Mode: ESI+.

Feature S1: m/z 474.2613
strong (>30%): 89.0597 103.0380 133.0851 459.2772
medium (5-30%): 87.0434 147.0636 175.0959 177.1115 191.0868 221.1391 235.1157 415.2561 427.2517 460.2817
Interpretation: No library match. No confident formula. By mass alone: 103.0380 C4H7O3+, 89.0597 C4H9O2+, 87.0434 C4H7O2+. Retention time: 2.8 min.

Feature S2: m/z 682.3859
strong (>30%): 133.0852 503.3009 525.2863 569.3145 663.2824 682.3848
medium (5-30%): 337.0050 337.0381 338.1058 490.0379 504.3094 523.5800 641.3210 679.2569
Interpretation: Ion formula C28H60NO17+; adduct and structure open. This scan alone may not settle the call. Retention time: 2.7 min.

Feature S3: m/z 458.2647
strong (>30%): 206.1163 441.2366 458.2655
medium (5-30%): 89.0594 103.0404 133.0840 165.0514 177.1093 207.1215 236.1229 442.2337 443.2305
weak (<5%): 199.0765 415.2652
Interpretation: Ion formula probably C25H36N3O5+. Retention time: 2.7 min.
Peaks:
  458.2655 = C25H36N3O5+ precursor
  442.2337 = C24H32N3O5+
  441.2366 = C25H33N2O5+
  236.1229 = C8H18N3O5+
  206.1163 = C12H16NO2+
  165.0514 = C7H7N3O2+•
  103.0404 = C7H5N+•

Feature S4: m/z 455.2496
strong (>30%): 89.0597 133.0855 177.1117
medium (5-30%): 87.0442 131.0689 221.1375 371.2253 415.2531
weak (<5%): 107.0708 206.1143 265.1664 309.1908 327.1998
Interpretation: Ion formula probably C20H39O11+. This scan alone may not settle the call. Retention time: 2.7 min.
Peaks:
  371.2253 = C16H35O9+
  309.1908 = C14H29O7+
  221.1375 = C10H21O5+
  177.1117 = C8H17O4+
  133.0855 = C6H13O3+
  131.0689 = C6H11O3+
  107.0708 = C4H11O3+
  89.0597 = C4H9O2+
  87.0442 = C4H7O2+

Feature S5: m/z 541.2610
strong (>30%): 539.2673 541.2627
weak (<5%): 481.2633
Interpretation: Ion formula probably C22H46KO12+. Another ion of the same compound would help confirm this. Much of the strong signal is not assigned to this ion. Retention time: 2.8 min.

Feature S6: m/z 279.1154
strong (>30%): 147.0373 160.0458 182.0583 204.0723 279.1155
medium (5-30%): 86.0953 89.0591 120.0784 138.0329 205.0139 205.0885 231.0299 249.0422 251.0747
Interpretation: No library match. No confident formula. By mass alone: 89.0591 C4H9O2+, 86.0953 C5H12N+. Retention time: 2.8 min.

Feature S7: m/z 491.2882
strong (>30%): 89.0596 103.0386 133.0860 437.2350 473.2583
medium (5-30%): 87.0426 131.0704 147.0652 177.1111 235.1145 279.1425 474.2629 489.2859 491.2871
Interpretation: Ion formula probably C28H44O5P+. This spectrum alone may not be enough to confirm it. Retention time: 2.8 min.

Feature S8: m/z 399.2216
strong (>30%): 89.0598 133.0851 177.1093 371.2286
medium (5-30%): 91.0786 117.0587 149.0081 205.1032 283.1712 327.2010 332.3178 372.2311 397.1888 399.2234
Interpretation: C17H35O10+; most likely C17H34O10 as [M+H]+. No structure assigned. This scan alone may not settle the call. Retention time: 2.8 min.
Structure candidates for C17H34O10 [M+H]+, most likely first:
  0.31 O=C(O)CCOCCOCCOCCOCCOCCOCCOCCO
  0.05 COC(=O)COCCOCCOCCOCCOCCOCCOCCO
  0.64 other
Peaks:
  399.2234 = C17H35O10+ precursor
  371.2286 = C16H35O9+
  327.2010 = C14H31O8+
  149.0081 = C4H5O6+
  133.0851 = C6H13O3+
  89.0598 = C4H9O2+

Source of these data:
Sample origin: Homo sapiens
MS platform: maXis impact HD
Study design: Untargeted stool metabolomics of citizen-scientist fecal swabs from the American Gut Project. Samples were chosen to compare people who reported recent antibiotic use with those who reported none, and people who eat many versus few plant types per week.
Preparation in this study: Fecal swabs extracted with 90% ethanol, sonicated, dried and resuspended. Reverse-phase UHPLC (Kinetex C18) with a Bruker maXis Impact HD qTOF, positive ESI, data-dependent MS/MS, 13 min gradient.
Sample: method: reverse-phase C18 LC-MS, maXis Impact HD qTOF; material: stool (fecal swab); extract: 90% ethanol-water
Study: American Gut Phase 1 - Metabolomics
Repository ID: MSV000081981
